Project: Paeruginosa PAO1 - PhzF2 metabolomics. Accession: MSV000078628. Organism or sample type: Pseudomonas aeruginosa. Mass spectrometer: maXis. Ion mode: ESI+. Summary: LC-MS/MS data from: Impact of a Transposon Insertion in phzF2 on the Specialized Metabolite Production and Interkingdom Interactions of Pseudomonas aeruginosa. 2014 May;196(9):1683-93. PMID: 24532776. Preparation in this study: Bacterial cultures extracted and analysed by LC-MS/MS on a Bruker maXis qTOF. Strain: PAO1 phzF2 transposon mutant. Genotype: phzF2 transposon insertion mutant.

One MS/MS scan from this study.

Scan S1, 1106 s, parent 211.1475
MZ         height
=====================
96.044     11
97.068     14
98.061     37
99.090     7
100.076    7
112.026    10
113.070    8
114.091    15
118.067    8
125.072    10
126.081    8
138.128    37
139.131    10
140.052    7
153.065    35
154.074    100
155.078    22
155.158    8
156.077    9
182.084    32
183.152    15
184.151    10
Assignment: Ion formula probably C11H19N2O2+.
Chance of each structure for C11H18N2O2 [M+H]+: Cyclo(proline-leucine), CC(C)CC1NC(=O)C2CCCN2C1=O 0.24; something else 0.76
Peak assignments: 153.065 C7H9N2O2+ (loss of C4H10); 138.128 C9H16N+ (loss of C2H3NO2); 125.072 C6H9N2O+ (loss of C5H10O); 118.067 C8H8N+ (loss of C3H11NO2); 114.091 C6H12NO+ (loss of C5H7NO); 113.070 C5H9N2O+ (loss of C6H10O); 100.076 C5H10NO+; 98.061 C5H8NO+; 96.044 C5H6NO+
